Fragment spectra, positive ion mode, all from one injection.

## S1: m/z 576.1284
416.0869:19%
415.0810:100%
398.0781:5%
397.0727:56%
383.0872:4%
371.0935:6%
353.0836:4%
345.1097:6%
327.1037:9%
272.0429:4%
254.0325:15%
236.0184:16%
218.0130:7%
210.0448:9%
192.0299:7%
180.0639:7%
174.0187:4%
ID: Formula candidates: C33H22NO9+, score 0.16. It comes off at 2.0 min.

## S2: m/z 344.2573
342.2246:11%
342.0720:12%
338.7174:12%
311.1482:21%
303.0840:12%
303.0180:11%
296.1904:15%
296.1048:9%
293.1426:29%
285.1266:9%
275.1266:24%
257.0363:10%
253.0386:11%
237.0667:11%
233.9994:15%
228.1819:10%
227.1743:19% (C12H23N2O2+)
199.1819:13%
199.0684:9%
189.1295:9%
182.1307:8%
171.1372:28% (C10H19O2+)
165.1260:20% (C11H17O+)
164.0653:10% (C4H10N3O4+)
163.1080:9% (C6H15N2O3+)
163.0742:15% (C10H11O2+)
153.1244:100%
153.0611:15%
141.0133:18%
137.1329:18% (C10H17+)
135.1134:66% (C5H15N2O2+)
105.0289:14% (C2H5N2O3+)
95.0826:12%
86.0924:13%
ID: Ion C17H34N3O4+, likely [M+H]+ of C17H33N3O4; structure open. This scan alone may not settle the call. Estimated probability 0.73. It comes off at 2.8 min.
Structure candidates for C17H33N3O4 [M+H]+, most likely first: 17% Leu-Leu-Val, CC(C)CC(N)C(=O)NC(CC(C)C)C(=O)NC(C(=O)O)C(C)C; 7% Ile-Ile-Val, CCC(C)C(N)C(=O)NC(C(=O)NC(C(=O)O)C(C)C)C(C)CC; 5% Leu-Ile-Val, CCC(C)C(NC(=O)C(N)CC(C)C)C(=O)NC(C(=O)O)C(C)C; 4% Ile-Leu-Val, CCC(C)C(N)C(=O)NC(CC(C)C)C(=O)NC(C(=O)O)C(C)C; 67% something else

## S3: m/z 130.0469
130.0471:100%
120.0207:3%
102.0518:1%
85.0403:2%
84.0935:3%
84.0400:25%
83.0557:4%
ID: Losses from the precursor: CH2O2 to 84.0400. It comes off at 2.2 min.

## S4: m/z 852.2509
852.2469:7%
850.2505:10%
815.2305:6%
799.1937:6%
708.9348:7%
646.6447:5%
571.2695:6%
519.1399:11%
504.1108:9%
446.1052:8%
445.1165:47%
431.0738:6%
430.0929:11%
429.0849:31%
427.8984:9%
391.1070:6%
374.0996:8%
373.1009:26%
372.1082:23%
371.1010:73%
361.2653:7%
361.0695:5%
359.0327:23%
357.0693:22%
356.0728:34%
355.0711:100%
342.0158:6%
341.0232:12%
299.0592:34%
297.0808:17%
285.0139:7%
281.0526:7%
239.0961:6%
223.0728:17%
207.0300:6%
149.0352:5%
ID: Reads as siloxane background ion. Estimated probability 0.95. It comes off at 6.8 min.

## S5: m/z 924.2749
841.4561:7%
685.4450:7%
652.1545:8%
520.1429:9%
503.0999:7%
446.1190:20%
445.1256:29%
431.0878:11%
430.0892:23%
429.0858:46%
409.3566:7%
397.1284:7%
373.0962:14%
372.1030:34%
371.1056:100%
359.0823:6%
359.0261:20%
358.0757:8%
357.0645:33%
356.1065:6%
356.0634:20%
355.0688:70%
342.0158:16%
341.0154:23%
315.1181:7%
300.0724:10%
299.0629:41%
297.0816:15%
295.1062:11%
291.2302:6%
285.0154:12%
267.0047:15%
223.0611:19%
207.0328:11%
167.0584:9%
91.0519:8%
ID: Reads as siloxane background ion. This scan alone may not settle the call. Estimated probability 0.93. It comes off at 7.3 min.

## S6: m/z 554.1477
554.1460:100% (precursor)
551.1962:6%
495.0944:10% (C22H23O11S+ loss of CH5N3)
495.0570:9%
490.2082:7%
486.3143:7%
481.8390:7%
474.8162:8%
448.9916:6%
446.1128:8%
406.0867:6%
404.0661:11%
379.1179:10%
378.1141:25%
377.1240:7%
376.0883:6%
361.1020:6%
360.0986:19%
359.0962:7%
358.2130:9% (C20H28N3O3+)
345.0791:6%
337.1008:20%
323.0737:7%
315.1527:8%
312.1134:8%
297.1329:9%
296.1313:10%
296.0122:8%
276.0910:10%
232.7421:6%
230.0432:7%
212.0342:9%
194.0765:7% (C5H12N3O5+)
184.1049:6%
149.0631:8% (C6H13O2S+)
109.0417:10% (C2H9N2OS+)
ID: Tentative composition C23H28N3O11S+. Class: Benzimidazoles. This scan alone may not settle the call. Estimated probability 0.73. It comes off at 2.6 min.

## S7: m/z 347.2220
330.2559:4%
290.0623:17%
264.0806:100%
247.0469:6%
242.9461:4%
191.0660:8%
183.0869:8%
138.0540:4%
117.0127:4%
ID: Tentative composition C21H31O4+. This scan alone may not settle the call. Some main peaks are unassigned, so the spectrum may be mixed. It comes off at 3.0 min.

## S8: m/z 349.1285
347.2185:6%
331.1838:5%
301.2078:9%
298.1582:6%
290.0580:20% (C13H12N3O3S+ loss of C3H9N)
280.9539:5%
265.0773:12%
264.0808:100% (C12H14N3O2S+ loss of C4H7NO)
237.1638:4%
229.0426:4% (C12H9N2OS+)
223.1436:4% (C12H19N2O2+)
204.0400:4% (C9H6N3O3+)
201.0490:7% (C11H9N2S+)
186.1328:4%
183.0971:9%
168.1032:5%
ID: [M+H]+ of C16H20N4O3S; best candidate, uncertain: Torasemide, Cc1cccc(Nc2ccncc2S(=O)(=O)NC(=O)NC(C)C)c1. This scan alone may not settle the call. Estimated probability 0.53. It comes off at 3.0 min.
Structure candidates for C16H20N4O3S [M+H]+, most likely first: 53% Torasemide, Cc1cccc(Nc2ccncc2S(=O)(=O)NC(=O)NC(C)C)c1; 3% Cc1ccccc1Nc1ccncc1S(=O)(=O)NC(=O)NC(C)C; 44% something else

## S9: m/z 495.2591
446.0891:4%
321.2365:5%
320.2325:30%
319.2272:100% (C20H31O3+)
301.2167:13% (C20H29O2+)
280.2353:5%
274.2301:5%
273.2175:12% (C19H29O+)
ID: Tentative composition C26H39O9+. Estimated probability 0.65. It comes off at 3.6 min.
Structure candidates for C26H38O9 [M+H]+, most likely first: 13% CC12CCC3C(CCC4C(C)(C(=O)OC5OC(C(=O)O)C(O)C(O)C5O)CCCC34C)(CC1=O)C2 (in silico); 87% something else

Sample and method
Organism or sample type: Homo sapiens
Instrument: maXis
Material: urine
Clinical group: healthy
Study: DrugMetabolism
